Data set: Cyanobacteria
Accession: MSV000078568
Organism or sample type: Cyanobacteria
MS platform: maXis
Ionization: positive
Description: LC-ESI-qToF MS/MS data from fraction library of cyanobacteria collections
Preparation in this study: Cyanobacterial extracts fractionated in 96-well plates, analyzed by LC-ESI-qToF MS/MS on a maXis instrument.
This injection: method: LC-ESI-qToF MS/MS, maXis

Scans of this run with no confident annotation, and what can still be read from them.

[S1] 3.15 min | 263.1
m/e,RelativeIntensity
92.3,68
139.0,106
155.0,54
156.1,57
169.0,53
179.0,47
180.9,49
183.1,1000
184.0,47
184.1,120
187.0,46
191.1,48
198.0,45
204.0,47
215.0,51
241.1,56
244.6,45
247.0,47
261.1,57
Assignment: Tentative composition C15H19O4+. This scan alone may not settle the call.

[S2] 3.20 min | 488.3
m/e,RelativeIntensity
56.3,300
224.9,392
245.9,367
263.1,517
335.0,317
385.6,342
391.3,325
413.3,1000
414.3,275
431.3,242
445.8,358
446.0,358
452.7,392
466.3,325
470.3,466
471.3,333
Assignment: Tentative composition C26H43NNaO6+. This scan alone may not settle the call.

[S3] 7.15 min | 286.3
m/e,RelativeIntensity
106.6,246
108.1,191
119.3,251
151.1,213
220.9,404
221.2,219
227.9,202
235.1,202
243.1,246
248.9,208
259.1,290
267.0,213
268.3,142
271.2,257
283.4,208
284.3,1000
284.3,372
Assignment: Composition C18H40NO+; not identified further. This scan alone may not settle the call.

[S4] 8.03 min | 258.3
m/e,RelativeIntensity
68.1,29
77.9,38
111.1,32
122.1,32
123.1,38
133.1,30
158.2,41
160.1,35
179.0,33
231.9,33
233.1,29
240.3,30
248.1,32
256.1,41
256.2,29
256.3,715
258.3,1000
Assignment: Tentative composition C16H36NO+. This scan alone may not settle the call.

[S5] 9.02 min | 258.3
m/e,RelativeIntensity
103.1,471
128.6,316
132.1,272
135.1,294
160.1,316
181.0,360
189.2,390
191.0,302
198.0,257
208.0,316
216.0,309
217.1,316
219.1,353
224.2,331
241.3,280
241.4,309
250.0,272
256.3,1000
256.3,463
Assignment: Tentative composition C16H36NO+. This scan alone may not settle the call.

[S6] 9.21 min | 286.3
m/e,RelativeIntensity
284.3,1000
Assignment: Composition C18H40NO+; not identified further. This scan alone may not settle the call.

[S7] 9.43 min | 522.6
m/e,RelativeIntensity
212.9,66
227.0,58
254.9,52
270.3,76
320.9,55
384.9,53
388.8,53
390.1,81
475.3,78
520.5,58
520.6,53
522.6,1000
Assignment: Tentative composition C36H76N+. This scan alone may not settle the call.

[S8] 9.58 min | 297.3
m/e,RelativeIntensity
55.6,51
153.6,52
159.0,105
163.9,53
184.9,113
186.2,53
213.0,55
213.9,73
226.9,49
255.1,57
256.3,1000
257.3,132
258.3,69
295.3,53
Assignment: Tentative composition C18H37N2O+. This scan alone may not settle the call. (p = 0.53)

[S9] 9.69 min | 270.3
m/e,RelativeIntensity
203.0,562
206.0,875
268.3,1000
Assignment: Tentative composition C17H36NO+. This scan alone may not settle the call.

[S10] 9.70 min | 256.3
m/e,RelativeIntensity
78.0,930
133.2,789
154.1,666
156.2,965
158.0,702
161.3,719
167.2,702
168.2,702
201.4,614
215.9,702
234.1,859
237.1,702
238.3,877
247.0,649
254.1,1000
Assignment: Tentative composition C16H34NO+. May be an in-source fragment.

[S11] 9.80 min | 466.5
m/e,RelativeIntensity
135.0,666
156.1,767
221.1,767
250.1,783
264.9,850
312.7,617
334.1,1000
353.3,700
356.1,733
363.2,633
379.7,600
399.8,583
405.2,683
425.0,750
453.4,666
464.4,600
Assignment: Tentative composition C32H68N+. This scan alone may not settle the call.

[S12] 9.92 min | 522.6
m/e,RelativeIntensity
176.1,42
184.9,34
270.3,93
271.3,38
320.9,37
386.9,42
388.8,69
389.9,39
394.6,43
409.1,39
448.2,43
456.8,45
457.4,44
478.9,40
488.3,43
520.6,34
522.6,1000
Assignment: Tentative composition C36H76N+. This scan alone may not settle the call.

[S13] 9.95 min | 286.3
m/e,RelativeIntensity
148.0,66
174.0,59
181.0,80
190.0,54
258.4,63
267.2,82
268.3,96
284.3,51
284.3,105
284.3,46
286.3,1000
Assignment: Tentative composition C18H40NO+. This scan alone may not settle the call.

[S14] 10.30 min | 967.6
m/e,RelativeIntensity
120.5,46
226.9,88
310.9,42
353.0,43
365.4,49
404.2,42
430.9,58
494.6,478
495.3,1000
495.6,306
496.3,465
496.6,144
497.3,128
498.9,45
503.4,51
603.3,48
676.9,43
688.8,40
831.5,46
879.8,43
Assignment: C58H90NaO6P2+; most likely C29H45O3P as [2M+Na]+. No structure assigned. Likely class: Benzene and substituted derivatives. This ion alone may not settle the call. (p = 0.85)

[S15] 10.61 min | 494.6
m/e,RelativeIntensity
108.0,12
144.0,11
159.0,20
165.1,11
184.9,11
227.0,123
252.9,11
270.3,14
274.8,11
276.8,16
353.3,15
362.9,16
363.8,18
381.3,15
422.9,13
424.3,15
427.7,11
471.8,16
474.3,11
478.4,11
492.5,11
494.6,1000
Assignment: Tentative composition C34H72N+. This scan alone may not settle the call.

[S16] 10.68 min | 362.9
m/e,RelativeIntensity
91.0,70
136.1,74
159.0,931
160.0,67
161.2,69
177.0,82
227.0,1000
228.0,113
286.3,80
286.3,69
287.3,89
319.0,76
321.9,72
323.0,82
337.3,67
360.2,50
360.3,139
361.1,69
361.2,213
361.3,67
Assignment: Likely inorganic or metal-containing ion. This scan alone may not settle the call. (p = 0.64)

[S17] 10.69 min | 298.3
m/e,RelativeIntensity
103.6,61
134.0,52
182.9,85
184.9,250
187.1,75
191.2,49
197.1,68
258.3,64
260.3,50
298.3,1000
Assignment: Tentative composition C19H40NO+. This scan alone may not settle the call.

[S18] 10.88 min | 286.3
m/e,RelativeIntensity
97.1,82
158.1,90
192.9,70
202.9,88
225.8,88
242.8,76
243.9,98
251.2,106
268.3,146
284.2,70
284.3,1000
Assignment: Tentative composition C18H40NO+. This scan alone may not settle the call.

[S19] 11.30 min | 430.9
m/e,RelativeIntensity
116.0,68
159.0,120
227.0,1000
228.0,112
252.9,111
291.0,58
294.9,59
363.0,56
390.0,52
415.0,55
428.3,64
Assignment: Likely inorganic or metal-containing ion. This scan alone may not settle the call. (p = 0.61)

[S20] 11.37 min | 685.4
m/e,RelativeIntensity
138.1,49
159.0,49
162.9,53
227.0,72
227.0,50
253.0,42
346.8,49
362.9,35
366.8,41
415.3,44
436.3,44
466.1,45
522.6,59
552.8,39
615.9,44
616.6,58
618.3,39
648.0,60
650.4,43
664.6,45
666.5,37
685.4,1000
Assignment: Tentative composition C42H63NaO4P+. This ion alone may not settle the call.

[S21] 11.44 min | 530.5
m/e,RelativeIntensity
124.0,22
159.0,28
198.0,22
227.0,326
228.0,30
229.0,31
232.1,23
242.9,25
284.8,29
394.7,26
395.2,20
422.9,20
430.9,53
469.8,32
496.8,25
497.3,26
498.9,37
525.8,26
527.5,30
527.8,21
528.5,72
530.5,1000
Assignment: Tentative composition C34H69NNaO+. This ion alone may not settle the call.

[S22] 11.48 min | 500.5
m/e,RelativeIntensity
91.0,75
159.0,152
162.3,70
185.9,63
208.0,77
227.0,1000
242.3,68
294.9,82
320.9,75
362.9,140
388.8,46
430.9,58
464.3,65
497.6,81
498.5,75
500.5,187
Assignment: Likely inorganic or metal-containing ion. This scan alone may not settle the call. (p = 0.75)
